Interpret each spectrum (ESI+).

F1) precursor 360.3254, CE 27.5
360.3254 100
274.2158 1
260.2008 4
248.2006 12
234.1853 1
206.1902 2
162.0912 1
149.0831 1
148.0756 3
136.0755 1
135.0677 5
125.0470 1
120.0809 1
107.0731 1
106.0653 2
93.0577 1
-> [M+H]+ of C24H41NO, probably 5-Decanoyl-2-nonylpyridine, CCCCCCCCCC(=O)c1ccc(CCCCCCCCC)nc1.
Possible structures for C24H41NO [M+H]+ (probability): 5-Decanoyl-2-nonylpyridine, CCCCCCCCCC(=O)c1ccc(CCCCCCCCC)nc1 (0.71); not listed (0.29)
Peaks: 360.3254 = precursor; 274.2158 = C18H28NO+ (C6H14 lost); 260.2008 = C17H26NO+ (C7H16 lost); 248.2006 = C16H26NO+ (C8H16 lost); 234.1853 = C15H24NO+ (C9H18 lost); 206.1902 = C14H24N+ from *c1ccc(CCCCCCCCC)nc1; 162.0912 = C10H12NO+ (C14H30 lost); 148.0756 = C9H10NO+; 136.0755 = C8H10NO+; 135.0677 = C8H9NO+•; 120.0809 = C8H10N+; 106.0653 = C7H8N+; 93.0577 = C6H7N+•

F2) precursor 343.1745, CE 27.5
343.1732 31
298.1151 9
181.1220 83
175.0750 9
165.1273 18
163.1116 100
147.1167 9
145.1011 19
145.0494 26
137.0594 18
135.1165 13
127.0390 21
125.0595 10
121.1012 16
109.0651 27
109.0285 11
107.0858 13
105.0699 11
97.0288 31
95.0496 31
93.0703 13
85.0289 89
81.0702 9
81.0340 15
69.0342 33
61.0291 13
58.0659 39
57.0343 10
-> C17H27O7+; most likely C17H26O7 as [M+H]+. No structure assigned.
Possible structures for C17H26O7 [M+H]+ (probability): Jasmolone glucoside, CCC=CCC1=C(C)C(OC2OC(CO)C(O)C(O)C2O)CC1=O (0.13); not listed (0.87)
Peaks: 343.1732 = precursor; 181.1220 = C11H17O2+ (C6H10O5 lost); 175.0750 = C11H11O2+ (C6H16O5 lost); 165.1273 = C11H17O+ (C6H10O6 lost); 163.1116 = C11H15O+ (C6H12O6 lost); 147.1167 = C11H15+ (C6H12O7 lost); 145.1011 = C11H13+ (C6H14O7 lost); 145.0494 = C6H9O4+ (C11H18O3 lost); 137.0594 = C8H9O2+; 135.1165 = C10H15+; 127.0390 = C6H7O3+; 125.0595 = C7H9O2+; 121.1012 = C9H13+; 109.0651 = C7H9O+; 109.0285 = C6H5O2+; 107.0858 = C8H11+; 105.0699 = C8H9+; 97.0288 = C5H5O2+; 95.0496 = C6H7O+; 93.0703 = C7H9+; 85.0289 = C4H5O2+; 81.0702 = C6H9+; 81.0340 = C5H5O+; 69.0342 = C4H5O+; 61.0291 = C2H5O2+; 57.0343 = C3H5O+

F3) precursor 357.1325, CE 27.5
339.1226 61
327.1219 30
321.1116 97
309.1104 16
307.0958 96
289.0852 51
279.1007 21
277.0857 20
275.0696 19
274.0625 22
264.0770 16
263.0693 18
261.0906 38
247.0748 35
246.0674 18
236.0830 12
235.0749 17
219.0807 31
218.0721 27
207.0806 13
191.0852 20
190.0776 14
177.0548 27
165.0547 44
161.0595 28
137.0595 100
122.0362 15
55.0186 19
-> C20H21O6+; most likely C20H20O6 as [M+H]+. No structure assigned.
Possible structures for C20H20O6 [M+H]+ (probability): Balanophonin, COc1cc(C2Oc3c(OC)cc(C=CC=O)cc3C2CO)ccc1O (0.43); COc1cc2c(cc1O)-c1c(OC)cc(C=CC=O)cc1C(CO)C2O (0.04); not listed (0.53)
Peaks: 339.1226 = C20H19O5+ (H2O lost); 327.1219 = C19H19O5+ (CH2O lost); 321.1116 = C20H17O4+ (2 H2O lost); 307.0958 = C19H15O4+ (CH6O2 lost); 289.0852 = C19H13O3+ (CH8O3 lost); 277.0857 = C18H13O3+ (C2H8O3 lost); 275.0696 = C18H11O3+ (C2H10O3 lost); 274.0625 = C18H10O3+•; 261.0906 = C18H13O2+ (C2H8O4 lost); 247.0748 = C17H11O2+ (C3H10O4 lost); 246.0674 = C17H10O2+•; 236.0830 = C16H12O2+•; 235.0749 = C16H11O2+ (C4H10O4 lost); 219.0807 = C16H11O+ (C4H10O5 lost); 218.0721 = C16H10O+•; 207.0806 = C15H11O+ (C5H10O5 lost); 191.0852 = C15H11+ (C5H10O6 lost); 190.0776 = C15H10+•; 177.0548 = C10H9O3+ (C10H12O3 lost); 165.0547 = C9H9O3+ (C11H12O3 lost); 161.0595 = C10H9O2+ (C10H12O4 lost); 137.0595 = C8H9O2+; 122.0362 = C7H6O2+•; 55.0186 = C3H3O+

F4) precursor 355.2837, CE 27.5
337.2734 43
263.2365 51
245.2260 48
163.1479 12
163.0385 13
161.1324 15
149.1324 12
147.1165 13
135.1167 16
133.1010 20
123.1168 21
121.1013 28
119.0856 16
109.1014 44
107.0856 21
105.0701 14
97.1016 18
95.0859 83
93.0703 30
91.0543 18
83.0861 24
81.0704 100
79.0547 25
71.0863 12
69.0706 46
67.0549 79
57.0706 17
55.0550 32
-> C21H39O4+; most likely C21H38O4 as [M+H]+. No structure assigned.
Peaks: 337.2734 = C21H37O3+ (H2O lost); 263.2365 = C18H31O+ (C3H8O3 lost); 245.2260 = C18H29+ (C3H10O4 lost); 163.1479 = C12H19+ (C9H20O4 lost); 161.1324 = C12H17+ (C9H22O4 lost); 149.1324 = C11H17+; 147.1165 = C11H15+; 135.1167 = C10H15+; 133.1010 = C10H13+; 123.1168 = C9H15+; 121.1013 = C9H13+; 119.0856 = C9H11+; 109.1014 = C8H13+; 107.0856 = C8H11+; 105.0701 = C8H9+; 97.1016 = C7H13+; 95.0859 = C7H11+; 93.0703 = C7H9+; 91.0543 = C7H7+; 83.0861 = C6H11+; 81.0704 = C6H9+; 79.0547 = C6H7+; 71.0863 = C5H11+; 69.0706 = C5H9+; 67.0549 = C5H7+; 57.0706 = C4H9+; 55.0550 = C4H7+

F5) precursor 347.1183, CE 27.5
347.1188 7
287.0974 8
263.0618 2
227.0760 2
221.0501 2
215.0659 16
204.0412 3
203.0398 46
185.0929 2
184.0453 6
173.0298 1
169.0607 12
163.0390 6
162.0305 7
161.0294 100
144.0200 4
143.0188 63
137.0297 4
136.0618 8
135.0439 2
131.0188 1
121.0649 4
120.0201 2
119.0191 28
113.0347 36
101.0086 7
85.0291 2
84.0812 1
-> By mass alone: 169.0607 C7H9N2O3+, 136.0618 C5H6N5+, 113.0347 C4H5N2O2+.

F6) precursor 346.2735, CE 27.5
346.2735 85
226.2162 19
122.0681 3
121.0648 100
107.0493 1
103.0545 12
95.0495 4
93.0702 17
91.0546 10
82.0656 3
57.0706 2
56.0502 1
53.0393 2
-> Tentatively the lipid FA 14:1 amide of tyramine (C22H35NO2, [M+H]+).
Peaks: 346.2735 = precursor; 226.2162 = C14H28NO+ (C8H8O lost); 121.0648 = C8H9O+; 103.0545 = C8H7+; 95.0495 = C6H7O+; 93.0702 = C7H9+; 91.0546 = C7H7+

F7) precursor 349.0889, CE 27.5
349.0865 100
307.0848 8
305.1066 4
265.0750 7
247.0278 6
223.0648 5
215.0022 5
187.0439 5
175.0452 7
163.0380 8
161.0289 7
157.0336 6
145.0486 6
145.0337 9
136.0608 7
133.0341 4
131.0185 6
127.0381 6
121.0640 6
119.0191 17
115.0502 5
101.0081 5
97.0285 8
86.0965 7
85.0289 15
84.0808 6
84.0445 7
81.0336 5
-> By mass alone: 115.0502 C4H7N2O2+, 97.0285 C5H5O2+, 86.0965 C5H12N+, 85.0289 C4H5O2+, 84.0808 C5H10N+, 84.0445 C4H6NO+, 81.0336 C5H5O+. Commonly read as 86.0965 (leucine or isoleucine immonium), 84.0808 (lysine or pipecolate immonium), 84.0445 (glutamate or glutamine fragment), though other structures fit.

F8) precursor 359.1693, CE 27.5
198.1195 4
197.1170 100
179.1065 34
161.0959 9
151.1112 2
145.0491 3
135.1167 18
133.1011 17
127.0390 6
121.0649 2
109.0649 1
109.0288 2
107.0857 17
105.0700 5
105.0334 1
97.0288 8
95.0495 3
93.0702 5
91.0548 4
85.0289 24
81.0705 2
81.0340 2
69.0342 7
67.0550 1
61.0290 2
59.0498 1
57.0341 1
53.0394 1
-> [M+H]+ of C17H26O8; a weak lead is CC1(C)CC(OC2OC(CO)C(O)C(O)C2O)CC2(C)OC(=O)C=C12 or something close to it. Class: Organooxygen compounds.
Possible structures for C17H26O8 [M+H]+ (probability): CC1(C)CC(OC2OC(CO)C(O)C(O)C2O)CC2(C)OC(=O)C=C12 (0.61); not listed (0.39)
Peaks: 197.1170 = C11H17O3+ (C6H10O5 lost); 179.1065 = C11H15O2+ (C6H12O6 lost); 161.0959 = C11H13O+ (C6H14O7 lost); 135.1167 = C10H15+; 133.1011 = C10H13+; 127.0390 = C6H7O3+; 107.0857 = C8H11+; 105.0700 = C8H9+; 97.0288 = C5H5O2+; 93.0702 = C7H9+; 91.0548 = C7H7+; 85.0289 = C4H5O2+; 69.0342 = C4H5O+

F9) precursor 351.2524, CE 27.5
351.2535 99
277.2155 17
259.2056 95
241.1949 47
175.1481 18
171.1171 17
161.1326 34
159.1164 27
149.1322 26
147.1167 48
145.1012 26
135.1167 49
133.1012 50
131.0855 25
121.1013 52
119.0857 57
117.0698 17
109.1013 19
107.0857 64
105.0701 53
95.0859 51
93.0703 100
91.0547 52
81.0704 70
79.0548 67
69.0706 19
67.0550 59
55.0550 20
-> C21H35O4+; most likely C21H34O4 as [M+H]+. No structure assigned.
Peaks: 351.2535 = precursor; 277.2155 = C18H29O2+ (C3H6O2 lost); 259.2056 = C18H27O+ (C3H8O3 lost); 241.1949 = C18H25+ (C3H10O4 lost); 175.1481 = C13H19+ (C8H16O4 lost); 171.1171 = C13H15+ (C8H20O4 lost); 161.1326 = C12H17+ (C9H18O4 lost); 159.1164 = C12H15+ (C9H20O4 lost); 149.1322 = C11H17+; 147.1167 = C11H15+; 145.1012 = C11H13+; 135.1167 = C10H15+; 133.1012 = C10H13+; 131.0855 = C10H11+; 121.1013 = C9H13+; 119.0857 = C9H11+; 117.0698 = C9H9+; 109.1013 = C8H13+; 107.0857 = C8H11+; 105.0701 = C8H9+; 95.0859 = C7H11+; 93.0703 = C7H9+; 91.0547 = C7H7+; 81.0704 = C6H9+; 79.0548 = C6H7+; 69.0706 = C5H9+; 67.0550 = C5H7+; 55.0550 = C4H7+

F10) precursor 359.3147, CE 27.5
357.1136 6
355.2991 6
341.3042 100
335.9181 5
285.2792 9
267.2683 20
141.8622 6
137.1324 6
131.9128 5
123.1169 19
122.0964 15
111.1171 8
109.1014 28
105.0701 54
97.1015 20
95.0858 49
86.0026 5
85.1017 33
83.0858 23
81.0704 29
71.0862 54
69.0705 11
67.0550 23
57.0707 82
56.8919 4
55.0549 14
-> Likely the lipid MG 18:0 (C21H42O4, [M+H]+).
Peaks: 341.3042 = C21H41O3+ (H2O lost); 285.2792 = C18H37O2+ (C3H6O2 lost); 267.2683 = C18H35O+ (C3H8O3 lost); 137.1324 = C10H17+; 123.1169 = C9H15+; 111.1171 = C8H15+; 109.1014 = C8H13+; 105.0701 = C8H9+; 97.1015 = C7H13+; 95.0858 = C7H11+; 85.1017 = C6H13+; 83.0858 = C6H11+; 81.0704 = C6H9+; 71.0862 = C5H11+; 69.0705 = C5H9+; 67.0550 = C5H7+; 57.0707 = C4H9+; 55.0549 = C4H7+

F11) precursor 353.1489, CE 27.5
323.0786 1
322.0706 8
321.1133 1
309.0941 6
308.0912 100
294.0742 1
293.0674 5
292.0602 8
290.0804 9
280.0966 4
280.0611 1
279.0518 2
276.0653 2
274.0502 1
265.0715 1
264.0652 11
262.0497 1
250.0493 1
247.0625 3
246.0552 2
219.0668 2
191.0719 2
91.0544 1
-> C20H21N2O4+; most likely C20H20N2O4 as [M+H]+. No structure assigned.
Peaks: 308.0912 = C18H14NO4+ (C2H7N lost); 290.0804 = C18H12NO3+ (C2H9NO lost); 264.0652 = C16H10NO3+ (C4H11NO lost)

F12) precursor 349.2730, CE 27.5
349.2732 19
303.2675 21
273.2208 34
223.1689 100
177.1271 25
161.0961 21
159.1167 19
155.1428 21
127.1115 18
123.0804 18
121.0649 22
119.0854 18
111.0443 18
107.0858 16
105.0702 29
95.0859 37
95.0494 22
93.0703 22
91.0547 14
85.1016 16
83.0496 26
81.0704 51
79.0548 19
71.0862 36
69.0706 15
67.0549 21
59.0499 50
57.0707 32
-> C22H37O3+; most likely C22H36O3 as [M+H]+. No structure assigned.
Possible structures for C22H36O3 [M+H]+ (probability): CCCCCCCC1OC(C)(C)OC1CC#CC#CCOC(C)(C)C (0.06); CCCCC=CCC1C(=O)CC(O)C1C=CC(=O)CCCCCCC (0.06); not listed (0.88)
Peaks: 349.2732 = precursor; 303.2675 = C21H35O+ (CH2O2 lost); 273.2208 = C19H29O+ (C3H8O2 lost); 223.1689 = C14H23O2+ (C8H14O lost); 177.1271 = C12H17O+ (C10H20O2 lost); 161.0961 = C11H13O+ (C11H24O2 lost); 159.1167 = C12H15+ (C10H22O3 lost); 155.1428 = C10H19O+ (C12H18O2 lost); 127.1115 = C8H15O+; 123.0804 = C8H11O+; 121.0649 = C8H9O+; 119.0854 = C9H11+; 111.0443 = C6H7O2+; 107.0858 = C8H11+; 105.0702 = C8H9+; 95.0859 = C7H11+; 95.0494 = C6H7O+; 93.0703 = C7H9+; 91.0547 = C7H7+; 85.1016 = C6H13+; 83.0496 = C5H7O+; 81.0704 = C6H9+; 79.0548 = C6H7+; 71.0862 = C5H11+; 69.0706 = C5H9+; 67.0549 = C5H7+; 59.0499 = C3H7O+; 57.0707 = C4H9+

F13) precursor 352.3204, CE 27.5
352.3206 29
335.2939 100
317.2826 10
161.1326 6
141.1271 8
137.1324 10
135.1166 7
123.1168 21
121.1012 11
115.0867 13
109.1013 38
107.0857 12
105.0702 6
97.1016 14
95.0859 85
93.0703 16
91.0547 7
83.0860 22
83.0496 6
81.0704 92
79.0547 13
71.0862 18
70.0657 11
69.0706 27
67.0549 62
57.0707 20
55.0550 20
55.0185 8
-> Tentatively the lipid FA 22:3 (C22H38O2, [M+NH4]+).
Peaks: 352.3206 = precursor; 335.2939 = C22H39O2+ (NH3 lost); 161.1326 = C12H17+ (C10H25NO2 lost); 141.1271 = C9H17O+; 137.1324 = C10H17+; 135.1166 = C10H15+; 123.1168 = C9H15+; 121.1012 = C9H13+; 109.1013 = C8H13+; 107.0857 = C8H11+; 105.0702 = C8H9+; 97.1016 = C7H13+; 95.0859 = C7H11+; 93.0703 = C7H9+; 91.0547 = C7H7+; 83.0860 = C6H11+; 83.0496 = C5H7O+; 81.0704 = C6H9+; 79.0547 = C6H7+; 71.0862 = C5H11+; 69.0706 = C5H9+; 67.0549 = C5H7+; 57.0707 = C4H9+; 55.0550 = C4H7+; 55.0185 = C3H3O+

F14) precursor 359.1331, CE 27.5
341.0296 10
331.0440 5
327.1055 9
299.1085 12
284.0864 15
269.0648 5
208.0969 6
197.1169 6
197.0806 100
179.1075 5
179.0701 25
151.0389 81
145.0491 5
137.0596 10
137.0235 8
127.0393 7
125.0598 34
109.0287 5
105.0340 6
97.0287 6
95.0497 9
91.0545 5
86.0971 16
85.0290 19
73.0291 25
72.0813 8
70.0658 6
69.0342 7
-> Mass differences fit C6H10O5 to 197.0806, C6H12O6 to 179.0701. By mass alone: 127.0393 C6H7O3+, 125.0598 C7H9O2+, 109.0287 C6H5O2+, 97.0287 C5H5O2+, 95.0497 C6H7O+, 91.0545 C7H7+, 86.0971 C5H12N+, 85.0290 C4H5O2+, 73.0291 C3H5O2+, 72.0813 C4H10N+, 70.0658 C4H8N+, 69.0342 C4H5O+. Commonly read as 86.0971 (leucine or isoleucine immonium), though other structures fit.

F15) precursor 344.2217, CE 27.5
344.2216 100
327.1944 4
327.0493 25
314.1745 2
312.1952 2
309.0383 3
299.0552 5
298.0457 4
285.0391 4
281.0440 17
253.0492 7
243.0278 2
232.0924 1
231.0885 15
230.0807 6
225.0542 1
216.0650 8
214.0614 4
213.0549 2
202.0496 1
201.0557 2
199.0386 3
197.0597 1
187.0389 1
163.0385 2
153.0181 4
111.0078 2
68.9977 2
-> Best ion formula, uncertain: C21H30NO3+.

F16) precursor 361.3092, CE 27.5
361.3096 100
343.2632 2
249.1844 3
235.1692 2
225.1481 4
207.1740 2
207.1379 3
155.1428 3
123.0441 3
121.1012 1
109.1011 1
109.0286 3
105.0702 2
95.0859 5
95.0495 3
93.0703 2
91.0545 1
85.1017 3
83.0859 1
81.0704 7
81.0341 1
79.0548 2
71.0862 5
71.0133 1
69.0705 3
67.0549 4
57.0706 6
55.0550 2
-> Best ion formula, uncertain: C24H41O2+.
Peaks: 361.3096 = precursor; 249.1844 = C16H25O2+ (C8H16 lost); 235.1692 = C15H23O2+ (C9H18 lost); 207.1740 = C14H23O+ (C10H18O lost); 207.1379 = C13H19O2+ (C11H22 lost); 155.1428 = C10H19O+; 123.0441 = C7H7O2+; 121.1012 = C9H13+; 109.1011 = C8H13+; 109.0286 = C6H5O2+; 105.0702 = C8H9+; 95.0859 = C7H11+; 95.0495 = C6H7O+; 93.0703 = C7H9+; 91.0545 = C7H7+; 85.1017 = C6H13+; 83.0859 = C6H11+; 81.0704 = C6H9+; 81.0341 = C5H5O+; 79.0548 = C6H7+; 71.0862 = C5H11+; 71.0133 = C3H3O2+; 69.0705 = C5H9+; 67.0549 = C5H7+; 57.0706 = C4H9+; 55.0550 = C4H7+

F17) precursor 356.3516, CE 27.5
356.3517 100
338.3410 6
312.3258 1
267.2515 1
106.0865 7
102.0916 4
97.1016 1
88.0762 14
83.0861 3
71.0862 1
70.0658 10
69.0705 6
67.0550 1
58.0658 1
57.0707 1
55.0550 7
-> [M+H]+ of C22H45NO2; probably n-oleyldiethanolamine, CCCCCCCCC=CCCCCCCCCN(CCO)CCO or a near isomer.
Possible structures for C22H45NO2 [M+H]+ (probability): n-oleyldiethanolamine, CCCCCCCCC=CCCCCCCCCN(CCO)CCO (0.72); not listed (0.28)
Peaks: 356.3517 = precursor; 338.3410 = C22H44NO+ (H2O lost); 312.3258 = C20H42NO+ (C2H4O lost); 106.0865 = C4H12NO2+; 102.0916 = C5H12NO+; 97.1016 = C7H13+; 88.0762 = C4H10NO+; 83.0861 = C6H11+; 70.0658 = C4H8N+; 69.0705 = C5H9+; 58.0658 = C3H8N+; 57.0707 = C4H9+; 55.0550 = C4H7+

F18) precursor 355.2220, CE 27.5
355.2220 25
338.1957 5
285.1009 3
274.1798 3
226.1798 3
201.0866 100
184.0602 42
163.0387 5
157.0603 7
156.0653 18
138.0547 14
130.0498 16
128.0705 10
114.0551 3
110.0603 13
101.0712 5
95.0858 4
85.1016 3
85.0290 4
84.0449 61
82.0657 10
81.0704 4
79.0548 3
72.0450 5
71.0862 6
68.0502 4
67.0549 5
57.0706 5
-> C18H31N2O5+; most likely C18H30N2O5 as [M+H]+. No structure assigned. Class: Carboxylic acids and derivatives.
Peaks: 355.2220 = precursor; 338.1957 = C18H28NO5+ (NH3 lost); 201.0866 = C8H13N2O4+ (C10H18O lost); 184.0602 = C8H10NO4+ (C10H21NO lost); 163.0387 = C9H7O3+ (C9H24N2O2 lost); 157.0603 = C6H9N2O3+ (C12H22O2 lost); 156.0653 = C7H10NO3+ (C11H21NO2 lost); 138.0547 = C7H8NO2+; 130.0498 = C5H8NO3+; 128.0705 = C6H10NO2+; 110.0603 = C6H8NO+; 101.0712 = C4H9N2O+; 95.0858 = C7H11+; 84.0449 = C4H6NO+; 82.0657 = C5H8N+; 81.0704 = C6H9+; 72.0450 = C3H6NO+; 71.0862 = C5H11+; 68.0502 = C4H6N+; 67.0549 = C5H7+; 57.0706 = C4H9+

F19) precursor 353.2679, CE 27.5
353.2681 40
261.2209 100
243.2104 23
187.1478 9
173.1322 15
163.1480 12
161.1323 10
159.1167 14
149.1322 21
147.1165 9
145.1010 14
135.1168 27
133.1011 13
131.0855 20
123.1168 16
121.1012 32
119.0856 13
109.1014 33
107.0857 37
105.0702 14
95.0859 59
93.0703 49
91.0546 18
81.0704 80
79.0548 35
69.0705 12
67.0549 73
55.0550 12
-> Tentatively the lipid MG 18:3 (C21H36O4, [M+H]+).
Peaks: 353.2681 = precursor; 261.2209 = C18H29O+ (C3H8O3 lost); 243.2104 = C18H27+ (C3H10O4 lost); 187.1478 = C14H19+ (C7H18O4 lost); 173.1322 = C13H17+ (C8H20O4 lost); 163.1480 = C12H19+ (C9H18O4 lost); 161.1323 = C12H17+ (C9H20O4 lost); 159.1167 = C12H15+ (C9H22O4 lost); 149.1322 = C11H17+; 147.1165 = C11H15+; 145.1010 = C11H13+; 135.1168 = C10H15+; 133.1011 = C10H13+; 131.0855 = C10H11+; 123.1168 = C9H15+; 121.1012 = C9H13+; 119.0856 = C9H11+; 109.1014 = C8H13+; 107.0857 = C8H11+; 105.0702 = C8H9+; 95.0859 = C7H11+; 93.0703 = C7H9+; 91.0546 = C7H7+; 81.0704 = C6H9+; 79.0548 = C6H7+; 69.0705 = C5H9+; 67.0549 = C5H7+; 55.0550 = C4H7+

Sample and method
Source given for the study: Houttuynia cordata
Acquired on: Q Exactive
Dataset: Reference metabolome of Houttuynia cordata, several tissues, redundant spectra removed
